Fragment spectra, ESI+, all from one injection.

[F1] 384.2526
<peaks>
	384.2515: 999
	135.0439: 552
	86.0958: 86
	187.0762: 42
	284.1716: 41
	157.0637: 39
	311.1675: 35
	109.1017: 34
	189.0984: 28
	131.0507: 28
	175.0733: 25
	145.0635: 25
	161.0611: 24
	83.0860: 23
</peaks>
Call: Tentatively guineensine, CC(C)CNC(=O)C=CC=CCCCCCCC=Cc1ccc2c(c1)OCO2 or a related isomer (C24H33NO3, [M+H]+). Class: Benzodioxoles. Estimated probability 0.64. tR 405 s.
Ranked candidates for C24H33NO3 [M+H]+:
- guineensine, CC(C)CNC(=O)C=CC=CCCCCCCC=Cc1ccc2c(c1)OCO2 (0.64)
- none of these (0.36)
Peak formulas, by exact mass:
- m/z 83.0860 C6H11+
- m/z 86.0958 C5H12N+
- m/z 109.1017 C8H13+
- m/z 135.0439 C8H7O2+
- m/z 157.0637 C11H9O+
- m/z 384.2515 C24H34NO3+ precursor

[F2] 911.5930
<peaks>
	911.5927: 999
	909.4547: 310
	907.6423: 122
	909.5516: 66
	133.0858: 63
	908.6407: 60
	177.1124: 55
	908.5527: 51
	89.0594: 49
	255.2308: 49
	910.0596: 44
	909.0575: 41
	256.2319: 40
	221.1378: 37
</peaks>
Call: Ion formula probably C44H88NaO17+. This ion alone may not settle the call. tR 406 s.

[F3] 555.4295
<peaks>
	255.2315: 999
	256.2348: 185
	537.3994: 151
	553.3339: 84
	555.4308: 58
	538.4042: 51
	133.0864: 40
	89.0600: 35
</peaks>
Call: Ranked ion formulas (unconfirmed): C30H59N4O3S+ (45% of fragment height). tR 414 s.

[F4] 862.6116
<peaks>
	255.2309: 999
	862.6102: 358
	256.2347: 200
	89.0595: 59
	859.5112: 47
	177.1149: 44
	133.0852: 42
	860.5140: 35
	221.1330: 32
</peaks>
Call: [M+NH4]+ of C42H84O16; probably CCCCCCCCCCCCCC(=O)OCCOCCOCCOCCOCCOCCOCCOCCOCCOCCOCCOCCOCCOCCO or a near isomer. Class: Fatty Acyls. Estimated probability 0.75. tR 407 s.
Ranked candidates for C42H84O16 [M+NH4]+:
- CCCCCCCCCCCCCC(=O)OCCOCCOCCOCCOCCOCCOCCOCCOCCOCCOCCOCCOCCOCCO (0.75)
- none of these (0.25)
Peak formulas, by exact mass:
- m/z 89.0595 C4H9O2+
- m/z 133.0852 C6H13O3+
- m/z 255.2309 C16H31O2+
- m/z 862.6102 C42H88NO16+ precursor

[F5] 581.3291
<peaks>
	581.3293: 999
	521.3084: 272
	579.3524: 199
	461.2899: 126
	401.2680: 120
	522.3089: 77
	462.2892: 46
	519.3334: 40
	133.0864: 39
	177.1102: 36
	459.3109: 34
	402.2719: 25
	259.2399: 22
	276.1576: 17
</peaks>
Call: Ion formula probably C29H50NaO10+. This scan alone may not settle the call. tR 399 s.

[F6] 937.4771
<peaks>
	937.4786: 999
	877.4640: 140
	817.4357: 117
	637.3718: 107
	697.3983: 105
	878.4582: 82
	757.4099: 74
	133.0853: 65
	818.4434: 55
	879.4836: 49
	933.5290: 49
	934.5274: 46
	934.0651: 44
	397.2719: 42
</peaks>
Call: Ion formula probably C46H74NaO18+. Estimated probability 0.82. tR 402 s.
Peak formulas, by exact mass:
- m/z 133.0853 C6H13O3+
- m/z 637.3718 C36H54NaO8+
- m/z 757.4099 C40H62NaO12+
- m/z 878.4582 C44H71NaO16+•
- m/z 937.4786 C46H74NaO18+ precursor

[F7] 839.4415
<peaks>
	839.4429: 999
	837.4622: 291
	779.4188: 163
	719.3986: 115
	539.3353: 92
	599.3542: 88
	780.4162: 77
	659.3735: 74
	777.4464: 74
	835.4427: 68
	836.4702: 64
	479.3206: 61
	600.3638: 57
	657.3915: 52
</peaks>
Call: Ion formula probably C41H68NaO16+. This scan alone may not settle the call. Estimated probability 0.78. tR 401 s.
Peak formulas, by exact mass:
- m/z 479.3206 C24H47O9+
- m/z 539.3353 C31H48NaO6+
- m/z 599.3542 C33H52NaO8+
- m/z 600.3638 C33H53NaO8+•
- m/z 659.3735 C35H56NaO10+
- m/z 839.4429 C41H68NaO16+ precursor

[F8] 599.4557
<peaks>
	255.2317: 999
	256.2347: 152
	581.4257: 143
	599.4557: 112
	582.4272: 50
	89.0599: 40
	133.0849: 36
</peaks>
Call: Ion formula probably C31H65O10+. What was isolated is the M+2 isotope of that ion. Estimated probability 0.53. tR 413 s.

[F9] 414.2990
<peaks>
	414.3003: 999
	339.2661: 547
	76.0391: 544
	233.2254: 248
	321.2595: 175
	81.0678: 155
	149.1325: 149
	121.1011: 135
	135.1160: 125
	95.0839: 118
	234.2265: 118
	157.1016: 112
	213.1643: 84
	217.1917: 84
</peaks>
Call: Ion formula C26H40NO3+; adduct and structure open. tR 413 s.

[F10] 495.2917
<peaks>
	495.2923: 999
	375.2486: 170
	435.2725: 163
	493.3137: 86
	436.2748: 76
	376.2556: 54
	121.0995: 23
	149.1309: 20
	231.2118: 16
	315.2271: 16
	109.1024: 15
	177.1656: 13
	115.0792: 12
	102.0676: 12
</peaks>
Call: Ion C25H44NaO8+, likely [M+Na]+ of C25H44O8; structure open. This scan alone may not settle the call. Estimated probability 0.87. tR 399 s.
Peak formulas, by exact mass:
- m/z 375.2486 C21H36NaO4+
- m/z 495.2923 C25H44NaO8+ precursor

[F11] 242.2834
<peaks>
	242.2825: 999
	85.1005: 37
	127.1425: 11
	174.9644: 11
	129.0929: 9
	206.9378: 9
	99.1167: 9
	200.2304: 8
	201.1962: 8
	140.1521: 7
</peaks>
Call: Ion formula C16H36N+; adduct and structure open. tR 403 s.

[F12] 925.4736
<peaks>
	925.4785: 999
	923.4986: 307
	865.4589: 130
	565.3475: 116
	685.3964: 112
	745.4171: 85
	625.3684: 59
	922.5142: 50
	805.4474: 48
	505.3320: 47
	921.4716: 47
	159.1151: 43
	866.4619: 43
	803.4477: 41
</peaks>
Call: Ion formula probably C45H74NaO18+. This scan alone may not settle the call. Estimated probability 0.81. tR 405 s.
Peak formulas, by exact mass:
- m/z 565.3475 C33H50NaO6+
- m/z 625.3684 C35H54NaO8+
- m/z 865.4589 C45H69O16+
- m/z 925.4785 C45H74NaO18+ precursor

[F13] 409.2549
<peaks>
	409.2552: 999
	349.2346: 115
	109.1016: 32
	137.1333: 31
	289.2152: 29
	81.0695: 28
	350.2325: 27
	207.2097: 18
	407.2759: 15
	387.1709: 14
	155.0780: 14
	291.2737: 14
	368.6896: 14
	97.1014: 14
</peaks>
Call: Ion formula probably C21H38NaO6+. Estimated probability 0.57. tR 410 s.
Peak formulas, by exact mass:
- m/z 81.0695 C6H9+
- m/z 97.1014 C7H13+
- m/z 109.1016 C8H13+
- m/z 207.2097 C15H27+
- m/z 289.2152 C19H29O2+
- m/z 349.2346 C19H34NaO4+
- m/z 409.2552 C21H38NaO6+ precursor

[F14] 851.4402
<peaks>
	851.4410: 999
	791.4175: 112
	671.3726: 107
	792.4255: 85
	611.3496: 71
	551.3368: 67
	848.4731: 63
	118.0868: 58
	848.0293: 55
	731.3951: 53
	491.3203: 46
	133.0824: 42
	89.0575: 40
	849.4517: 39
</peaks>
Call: Ion formula probably C42H68NaO16+. This scan alone may not settle the call. tR 403 s.

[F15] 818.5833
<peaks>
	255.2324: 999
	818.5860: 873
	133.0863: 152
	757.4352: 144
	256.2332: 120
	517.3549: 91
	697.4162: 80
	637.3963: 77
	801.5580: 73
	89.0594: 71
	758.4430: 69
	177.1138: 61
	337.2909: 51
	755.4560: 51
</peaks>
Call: Tentatively CCCCCCCCCCCCCC(=O)OCCOCCOCCOCCOCCOCCOCCOCCOCCOCCOCCOCCOCCO or a related isomer (C40H80O15, [M+NH4]+). Estimated probability 0.67. tR 408 s.
Ranked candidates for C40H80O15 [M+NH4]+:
- CCCCCCCCCCCCCC(=O)OCCOCCOCCOCCOCCOCCOCCOCCOCCOCCOCCOCCOCCO (0.67)
- none of these (0.33)
Peak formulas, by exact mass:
- m/z 89.0594 C4H9O2+
- m/z 133.0863 C6H13O3+
- m/z 255.2324 C16H31O2+
- m/z 801.5580 C40H81O15+
- m/z 818.5860 C40H84NO15+ precursor

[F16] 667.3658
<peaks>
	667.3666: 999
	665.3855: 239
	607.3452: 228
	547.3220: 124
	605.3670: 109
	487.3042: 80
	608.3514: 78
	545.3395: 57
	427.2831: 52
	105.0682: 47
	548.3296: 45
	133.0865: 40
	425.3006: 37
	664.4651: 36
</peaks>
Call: Precursor loses C2H4O2 to 607.3452, C6H12O6 to 487.3042. tR 399 s.

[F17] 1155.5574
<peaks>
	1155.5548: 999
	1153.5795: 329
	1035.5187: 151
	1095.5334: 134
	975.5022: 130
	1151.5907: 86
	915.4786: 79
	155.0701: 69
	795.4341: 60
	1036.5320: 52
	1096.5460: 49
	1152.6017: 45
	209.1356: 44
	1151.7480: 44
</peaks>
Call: Precursor loses C2H4O2 to 1095.5334. Low-mass fragments fit 155.0701 C8H11O3+. tR 402 s.

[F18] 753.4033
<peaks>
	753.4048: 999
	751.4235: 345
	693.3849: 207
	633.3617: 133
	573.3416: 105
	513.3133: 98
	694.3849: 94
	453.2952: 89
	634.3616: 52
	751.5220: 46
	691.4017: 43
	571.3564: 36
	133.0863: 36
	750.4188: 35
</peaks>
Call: Precursor loses C6H12O6 to 573.3416. Low-mass fragments fit 133.0863 C6H13O3+. tR 398 s.

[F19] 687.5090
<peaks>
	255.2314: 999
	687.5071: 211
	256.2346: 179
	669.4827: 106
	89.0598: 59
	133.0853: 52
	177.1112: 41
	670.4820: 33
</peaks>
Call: Low-mass fragments fit 89.0598 C4H9O2+. Ranked ion formulas (unconfirmed): C37H72N2O7P+ (74% of fragment height). tR 410 s.

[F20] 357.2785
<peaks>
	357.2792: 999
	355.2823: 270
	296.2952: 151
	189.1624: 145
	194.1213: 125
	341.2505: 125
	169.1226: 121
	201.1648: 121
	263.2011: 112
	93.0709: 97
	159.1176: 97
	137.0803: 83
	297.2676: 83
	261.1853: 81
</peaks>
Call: Ion formula C24H37O2+; adduct and structure open. This scan alone may not settle the call. tR 402 s.

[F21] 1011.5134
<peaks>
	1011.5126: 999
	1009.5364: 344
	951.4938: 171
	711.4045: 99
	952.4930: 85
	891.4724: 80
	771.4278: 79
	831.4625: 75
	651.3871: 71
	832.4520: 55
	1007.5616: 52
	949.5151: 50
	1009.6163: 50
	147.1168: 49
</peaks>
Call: Ion formula probably C49H80NaO20+. This scan alone may not settle the call. Estimated probability 0.82. tR 409 s.
Peak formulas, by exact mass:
- m/z 147.1168 C11H15+
- m/z 651.3871 C37H56NaO8+
- m/z 711.4045 C39H60NaO10+
- m/z 771.4278 C41H64NaO12+
- m/z 949.5151 C48H78NaO17+
- m/z 1011.5126 C49H80NaO20+ precursor

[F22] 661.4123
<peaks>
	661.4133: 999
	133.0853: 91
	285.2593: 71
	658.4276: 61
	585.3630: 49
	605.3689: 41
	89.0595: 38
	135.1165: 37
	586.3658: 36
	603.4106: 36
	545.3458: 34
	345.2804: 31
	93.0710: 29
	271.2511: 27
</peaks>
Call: Ion formula C32H62NaO12+; adduct and structure open. This scan alone may not settle the call. tR 412 s.

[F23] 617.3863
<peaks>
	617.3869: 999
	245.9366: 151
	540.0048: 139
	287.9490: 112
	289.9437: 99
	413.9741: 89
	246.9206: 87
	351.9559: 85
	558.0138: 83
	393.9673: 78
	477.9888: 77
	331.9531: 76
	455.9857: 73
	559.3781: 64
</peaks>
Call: Ion formula probably C30H58NaO11+. This scan alone may not settle the call. tR 411 s.

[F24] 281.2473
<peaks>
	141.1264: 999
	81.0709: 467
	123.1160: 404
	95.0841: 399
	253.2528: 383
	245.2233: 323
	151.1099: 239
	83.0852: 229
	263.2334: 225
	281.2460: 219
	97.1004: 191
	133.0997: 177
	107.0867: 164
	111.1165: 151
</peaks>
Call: Ion formula C18H33O2+; adduct and structure open. This scan alone may not settle the call. tR 397 s.

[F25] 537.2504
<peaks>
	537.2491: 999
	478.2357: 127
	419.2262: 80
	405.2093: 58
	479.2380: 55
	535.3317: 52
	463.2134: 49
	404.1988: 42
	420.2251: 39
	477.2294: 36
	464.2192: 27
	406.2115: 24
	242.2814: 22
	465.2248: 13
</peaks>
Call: Ion formula probably C32H33N4O4+. This scan alone may not settle the call. tR 396 s.

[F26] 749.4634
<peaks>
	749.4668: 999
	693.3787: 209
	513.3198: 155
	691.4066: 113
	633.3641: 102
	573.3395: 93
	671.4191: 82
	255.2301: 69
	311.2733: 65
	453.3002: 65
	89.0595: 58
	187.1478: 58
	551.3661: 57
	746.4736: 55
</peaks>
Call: Ion formula probably C36H70NaO14+. This ion alone may not settle the call. tR 409 s.

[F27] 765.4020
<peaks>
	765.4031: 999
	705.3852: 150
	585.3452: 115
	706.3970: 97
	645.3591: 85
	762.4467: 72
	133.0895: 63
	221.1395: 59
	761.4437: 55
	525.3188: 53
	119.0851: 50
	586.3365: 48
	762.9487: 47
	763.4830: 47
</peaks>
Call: Ion formula probably C38H62NaO14+. tR 403 s.

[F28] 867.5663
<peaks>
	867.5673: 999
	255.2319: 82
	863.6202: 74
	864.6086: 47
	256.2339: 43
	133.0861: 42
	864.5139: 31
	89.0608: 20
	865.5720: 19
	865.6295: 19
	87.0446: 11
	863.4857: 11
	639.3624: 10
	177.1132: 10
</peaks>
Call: Ion formula probably C42H84NaO16+. This ion alone may not settle the call. tR 407 s.

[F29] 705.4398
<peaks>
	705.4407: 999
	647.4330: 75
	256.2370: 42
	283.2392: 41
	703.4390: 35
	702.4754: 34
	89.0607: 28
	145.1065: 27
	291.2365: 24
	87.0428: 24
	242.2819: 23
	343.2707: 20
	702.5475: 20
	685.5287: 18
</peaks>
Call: Ion formula C34H66NaO13+; adduct and structure open. This scan alone may not settle the call. tR 410 s.

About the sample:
Species: Homo sapiens
Instrument: maXis impact HD
Preparation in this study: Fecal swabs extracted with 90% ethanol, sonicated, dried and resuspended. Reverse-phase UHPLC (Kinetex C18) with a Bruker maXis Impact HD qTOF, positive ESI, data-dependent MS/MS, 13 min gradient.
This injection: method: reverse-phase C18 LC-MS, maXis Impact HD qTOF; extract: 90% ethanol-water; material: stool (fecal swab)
Data set: American Gut Phase 1 - Metabolomics
